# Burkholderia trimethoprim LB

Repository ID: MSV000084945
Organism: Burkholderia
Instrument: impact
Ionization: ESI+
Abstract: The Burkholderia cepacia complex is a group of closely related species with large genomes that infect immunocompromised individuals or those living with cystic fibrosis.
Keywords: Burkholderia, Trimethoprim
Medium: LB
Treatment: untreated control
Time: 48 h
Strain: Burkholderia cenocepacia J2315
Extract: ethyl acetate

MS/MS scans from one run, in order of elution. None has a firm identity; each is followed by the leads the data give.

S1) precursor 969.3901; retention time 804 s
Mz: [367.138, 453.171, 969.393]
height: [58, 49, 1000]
annotation: ["C18H23O8+", null, "precursor"]
Assignment: C44H66NaO22+; most likely C44H66O22 as [M+Na]+. No structure assigned. This scan alone may not settle the call.
Candidates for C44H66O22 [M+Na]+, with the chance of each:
- 0.13 CC1CC(=O)OC(C)CC(=O)OC(C)CC(=O)OC(C)CC(=O)OC(C)CC(=O)OC(C)CC(=O)OC(C)CC(=O)OC(C)CC(=O)OC(C)CC(=O)OC(C)CC(=O)OC(C)CC(=O)O1 (in silico)
- 0.87 other

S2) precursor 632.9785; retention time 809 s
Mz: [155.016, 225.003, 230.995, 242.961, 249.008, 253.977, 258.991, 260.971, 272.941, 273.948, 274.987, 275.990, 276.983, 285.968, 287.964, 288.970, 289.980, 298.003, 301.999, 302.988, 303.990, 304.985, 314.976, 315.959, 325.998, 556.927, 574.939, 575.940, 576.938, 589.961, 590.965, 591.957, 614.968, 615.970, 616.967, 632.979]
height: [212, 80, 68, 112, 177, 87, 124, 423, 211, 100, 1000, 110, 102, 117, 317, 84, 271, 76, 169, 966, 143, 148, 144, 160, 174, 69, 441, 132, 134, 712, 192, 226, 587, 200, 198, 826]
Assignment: Likely inorganic or metal-containing ion.

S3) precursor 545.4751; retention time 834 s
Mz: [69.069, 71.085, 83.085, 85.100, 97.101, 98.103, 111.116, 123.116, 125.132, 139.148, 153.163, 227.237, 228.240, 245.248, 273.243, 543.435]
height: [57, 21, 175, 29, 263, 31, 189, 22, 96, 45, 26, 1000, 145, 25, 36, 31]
annotation: ["C5H9+", null, "C6H11+", null, "C7H13+", null, "C8H15+", null, "C9H17+", "C10H19+", null, "C15H31O+", null, null, null, null]
Assignment: Tentative composition C32H65O6+. This ion alone may not settle the call.
